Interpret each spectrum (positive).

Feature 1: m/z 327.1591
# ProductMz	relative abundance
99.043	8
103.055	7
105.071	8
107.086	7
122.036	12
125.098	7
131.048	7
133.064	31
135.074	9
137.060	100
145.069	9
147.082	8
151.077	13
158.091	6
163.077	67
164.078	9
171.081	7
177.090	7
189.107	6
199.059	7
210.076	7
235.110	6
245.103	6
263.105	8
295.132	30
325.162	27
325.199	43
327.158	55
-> Composition C20H23O4+; not identified further. A better scan would help confirm this. Confidence 0.98. Eluted at 2.8 min.
Possible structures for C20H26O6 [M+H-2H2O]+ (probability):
- Secoisolariciresinol, COc1cc(CC(CO)C(CO)Cc2ccc(O)c(OC)c2)ccc1O 0.23
- other 0.77
Peaks:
- m/z 107.086 C8H11+
- m/z 122.036 C7H6O2+•
- m/z 133.064 C9H9O+ (C11H14O3 lost)
- m/z 137.060 C8H9O2+ (C12H14O2 lost)
- m/z 177.090 C11H13O2+ (C9H10O2 lost)
- m/z 263.105 C18H15O2+ (C2H8O2 lost)
- m/z 295.132 C19H19O3+ (CH4O lost)
- m/z 327.158 C20H23O4+ (precursor)

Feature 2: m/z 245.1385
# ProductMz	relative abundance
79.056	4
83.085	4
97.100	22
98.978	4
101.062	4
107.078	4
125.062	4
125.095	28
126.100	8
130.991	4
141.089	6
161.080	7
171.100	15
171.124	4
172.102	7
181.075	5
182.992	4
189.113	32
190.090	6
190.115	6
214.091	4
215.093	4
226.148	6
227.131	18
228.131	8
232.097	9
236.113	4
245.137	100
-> Tentative composition C12H21O5+. Eluted at 2.8 min.

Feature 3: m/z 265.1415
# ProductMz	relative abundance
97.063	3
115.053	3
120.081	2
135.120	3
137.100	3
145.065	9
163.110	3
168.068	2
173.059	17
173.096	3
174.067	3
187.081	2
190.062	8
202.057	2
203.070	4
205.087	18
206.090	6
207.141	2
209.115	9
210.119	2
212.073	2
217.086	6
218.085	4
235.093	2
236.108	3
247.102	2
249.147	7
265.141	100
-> By mass alone: 115.053 C9H7+. Eluted at 2.9 min.

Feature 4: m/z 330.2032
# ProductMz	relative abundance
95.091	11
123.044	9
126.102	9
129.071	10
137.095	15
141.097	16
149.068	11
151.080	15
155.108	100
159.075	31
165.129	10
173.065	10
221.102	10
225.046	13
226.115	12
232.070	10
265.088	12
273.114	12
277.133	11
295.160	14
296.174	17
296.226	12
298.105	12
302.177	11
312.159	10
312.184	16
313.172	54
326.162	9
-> Composition C15H28N3O5+; not identified further. A better scan would help confirm this. Much of the strong signal is not assigned to this ion. Eluted at 3.0 min.

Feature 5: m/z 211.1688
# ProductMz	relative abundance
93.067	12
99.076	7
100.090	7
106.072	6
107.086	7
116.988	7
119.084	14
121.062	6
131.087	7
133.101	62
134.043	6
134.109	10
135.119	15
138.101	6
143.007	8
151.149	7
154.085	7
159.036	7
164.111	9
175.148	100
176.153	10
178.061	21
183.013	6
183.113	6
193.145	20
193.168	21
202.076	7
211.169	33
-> Tentative composition C13H23O2+. Confidence 0.85. Eluted at 2.9 min.
Possible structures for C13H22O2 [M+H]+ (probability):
- Octahydro-2,5,5,8a-tetramethyl-7H-1-benzopyran-7-one, CC1CCC2C(C)(C)CC(=O)CC2(C)O1 0.10
- CC(O)CC=C1C2(C)CCC(O2)C1(C)C 0.06
- 6-tert-butyl-3,4,4a,5,6,7,8,8a-octahydrochromen-2-one, CC(C)(C)C1CCC2OC(=O)CCC2C1 0.06
- other 0.78
Peaks:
- m/z 107.086 C8H11+ (C5H12O2 lost)
- m/z 133.101 C10H13+ (C3H10O2 lost)
- m/z 175.148 C13H19+ (2 H2O lost)
- m/z 211.169 C13H23O2+ (precursor)

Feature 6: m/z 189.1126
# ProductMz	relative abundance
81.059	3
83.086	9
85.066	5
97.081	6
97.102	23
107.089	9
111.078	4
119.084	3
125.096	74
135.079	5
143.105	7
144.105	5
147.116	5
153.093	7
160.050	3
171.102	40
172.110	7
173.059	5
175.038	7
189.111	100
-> C9H17O4+; most likely C9H16O4 as [M+H]+. No structure assigned. Class: Fatty Acyls. A better scan would help confirm this. Confidence 0.92. Eluted at 2.9 min.
Possible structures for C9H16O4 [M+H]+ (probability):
- Azelaic acid, O=C(O)CCCCCCCC(=O)O 0.49
- other 0.51
Peaks:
- m/z 83.086 C6H11+ (C3H6O4 lost)
- m/z 125.096 C8H13O+ (CH2O2 + H2O lost)
- m/z 135.079 C9H11O+ (3 H2O lost)
- m/z 171.102 C9H15O3+ (H2O lost)
- m/z 189.111 C9H17O4+ (precursor)

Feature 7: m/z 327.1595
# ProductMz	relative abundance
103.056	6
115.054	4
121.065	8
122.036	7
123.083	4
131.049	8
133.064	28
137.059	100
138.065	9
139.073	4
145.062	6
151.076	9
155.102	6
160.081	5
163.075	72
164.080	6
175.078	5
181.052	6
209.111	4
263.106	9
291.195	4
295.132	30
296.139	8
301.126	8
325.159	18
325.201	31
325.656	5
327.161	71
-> Neutral losses: CH4O to 295.132. By mass alone: 121.065 C8H9O+. Eluted at 2.8 min.

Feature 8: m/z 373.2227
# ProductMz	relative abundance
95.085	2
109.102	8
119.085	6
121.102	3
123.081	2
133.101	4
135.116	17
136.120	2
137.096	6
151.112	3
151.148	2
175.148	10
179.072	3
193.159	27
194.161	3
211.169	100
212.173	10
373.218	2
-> Tentatively CC1=C(CCC(C)OC2OC(CO)C(O)C(O)C2O)C(C)(C)CC(=O)C1 or a related isomer (C19H32O7, [M+H]+). Class: Fatty Acyls. Confidence 0.56. Eluted at 2.9 min.
Possible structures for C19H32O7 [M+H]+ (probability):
- CC1=C(CCC(C)OC2OC(CO)C(O)C(O)C2O)C(C)(C)CC(=O)C1 0.56
- other 0.44
Peaks:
- m/z 109.102 C8H13+
- m/z 119.085 C9H11+
- m/z 135.116 C10H15+
- m/z 137.096 C9H13O+
- m/z 175.148 C13H19+ (C6H14O7 lost)
- m/z 193.159 C13H21O+ (C6H12O6 lost)
- m/z 211.169 C13H23O2+ (C6H10O5 lost)
- m/z 373.218 C19H33O7+ (precursor)

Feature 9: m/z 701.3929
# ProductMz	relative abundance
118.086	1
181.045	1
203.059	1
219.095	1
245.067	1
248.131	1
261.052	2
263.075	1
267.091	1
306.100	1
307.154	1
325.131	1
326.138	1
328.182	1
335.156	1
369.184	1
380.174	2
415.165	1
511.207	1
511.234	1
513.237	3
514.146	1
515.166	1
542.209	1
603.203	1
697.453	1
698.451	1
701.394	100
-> Tentative composition C30H62NaO16+. This ion alone may not settle the call. Eluted at 2.9 min.

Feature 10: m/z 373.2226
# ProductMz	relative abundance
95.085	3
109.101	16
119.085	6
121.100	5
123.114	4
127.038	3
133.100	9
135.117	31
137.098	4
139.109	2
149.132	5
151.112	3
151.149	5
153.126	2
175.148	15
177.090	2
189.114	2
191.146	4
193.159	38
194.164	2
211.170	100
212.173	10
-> Composition C19H33O7+; not identified further. Eluted at 2.9 min.

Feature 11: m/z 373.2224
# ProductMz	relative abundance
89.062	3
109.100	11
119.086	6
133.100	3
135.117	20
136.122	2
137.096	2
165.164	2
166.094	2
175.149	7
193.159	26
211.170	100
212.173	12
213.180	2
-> Tentatively CC1=C(CCC(C)OC2OC(CO)C(O)C(O)C2O)C(C)(C)CC(=O)C1 or a related isomer (C19H32O7, [M+H]+). Class: Fatty Acyls. Confidence 0.56. Eluted at 3.0 min.
Possible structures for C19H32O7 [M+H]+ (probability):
- CC1=C(CCC(C)OC2OC(CO)C(O)C(O)C2O)C(C)(C)CC(=O)C1 0.56
- other 0.44
Peaks:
- m/z 109.100 C8H13+
- m/z 119.086 C9H11+
- m/z 135.117 C10H15+
- m/z 175.149 C13H19+ (C6H14O7 lost)
- m/z 193.159 C13H21O+ (C6H12O6 lost)
- m/z 211.170 C13H23O2+ (C6H10O5 lost)

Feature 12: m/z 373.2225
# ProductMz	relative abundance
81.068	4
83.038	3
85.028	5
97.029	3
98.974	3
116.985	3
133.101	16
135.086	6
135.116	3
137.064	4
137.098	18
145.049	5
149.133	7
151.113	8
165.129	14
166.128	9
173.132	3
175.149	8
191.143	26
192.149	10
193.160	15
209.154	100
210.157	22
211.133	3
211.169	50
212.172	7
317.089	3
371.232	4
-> Composition C19H33O7+; not identified further. A better scan would help confirm this. Eluted at 2.8 min.

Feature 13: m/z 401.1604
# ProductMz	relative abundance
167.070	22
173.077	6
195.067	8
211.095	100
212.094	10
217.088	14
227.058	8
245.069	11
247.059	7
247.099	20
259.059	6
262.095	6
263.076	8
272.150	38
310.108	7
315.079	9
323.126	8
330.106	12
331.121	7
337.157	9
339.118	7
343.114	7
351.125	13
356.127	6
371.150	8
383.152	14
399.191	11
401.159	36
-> Composition C22H25O7+; not identified further. A better scan would help confirm this. Eluted at 2.9 min.

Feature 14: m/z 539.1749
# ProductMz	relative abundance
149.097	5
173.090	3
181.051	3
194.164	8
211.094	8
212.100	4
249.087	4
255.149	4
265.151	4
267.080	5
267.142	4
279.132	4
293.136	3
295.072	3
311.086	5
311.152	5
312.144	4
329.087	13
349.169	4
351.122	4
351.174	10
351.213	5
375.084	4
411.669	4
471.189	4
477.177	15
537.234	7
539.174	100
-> Tentative composition C25H31O13+. A better scan would help confirm this. Eluted at 2.9 min.

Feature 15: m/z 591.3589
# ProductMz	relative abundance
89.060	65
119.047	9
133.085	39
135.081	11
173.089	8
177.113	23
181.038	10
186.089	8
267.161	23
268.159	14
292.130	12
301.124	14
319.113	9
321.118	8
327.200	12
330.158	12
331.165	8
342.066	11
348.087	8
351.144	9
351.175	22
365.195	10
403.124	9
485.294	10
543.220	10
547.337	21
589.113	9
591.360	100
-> Composition C26H55O14+; not identified further. A better scan would help confirm this. Eluted at 2.8 min.

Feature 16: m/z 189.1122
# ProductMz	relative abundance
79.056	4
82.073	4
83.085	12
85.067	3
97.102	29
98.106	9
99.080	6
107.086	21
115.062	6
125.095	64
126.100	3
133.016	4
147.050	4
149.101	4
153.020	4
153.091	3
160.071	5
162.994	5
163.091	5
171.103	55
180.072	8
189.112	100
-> Composition C9H17O4+; not identified further. A better scan would help confirm this. Eluted at 2.9 min.

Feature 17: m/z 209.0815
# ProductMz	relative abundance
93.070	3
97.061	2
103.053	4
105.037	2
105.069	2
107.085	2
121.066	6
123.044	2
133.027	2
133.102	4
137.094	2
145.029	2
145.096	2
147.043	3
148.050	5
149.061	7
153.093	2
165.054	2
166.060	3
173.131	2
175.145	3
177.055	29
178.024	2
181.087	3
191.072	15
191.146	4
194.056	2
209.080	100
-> Composition C11H13O4+; not identified further. A better scan would help confirm this. Eluted at 2.9 min.

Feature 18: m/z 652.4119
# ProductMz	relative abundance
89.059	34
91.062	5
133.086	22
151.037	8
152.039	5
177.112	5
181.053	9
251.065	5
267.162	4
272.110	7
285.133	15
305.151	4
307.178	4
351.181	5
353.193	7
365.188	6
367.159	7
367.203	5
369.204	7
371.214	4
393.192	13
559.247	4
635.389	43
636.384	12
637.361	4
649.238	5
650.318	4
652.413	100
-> Composition C28H62NO15+; not identified further. A better scan would help confirm this. Eluted at 2.9 min.

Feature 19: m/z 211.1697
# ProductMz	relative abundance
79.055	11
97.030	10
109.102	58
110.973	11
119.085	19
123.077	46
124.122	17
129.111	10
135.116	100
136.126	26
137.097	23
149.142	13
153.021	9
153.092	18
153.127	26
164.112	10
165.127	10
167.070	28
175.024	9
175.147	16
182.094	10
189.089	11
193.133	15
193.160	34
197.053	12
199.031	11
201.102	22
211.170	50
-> Composition C13H23O2+; not identified further. May be an in-source fragment. Eluted at 3.0 min.
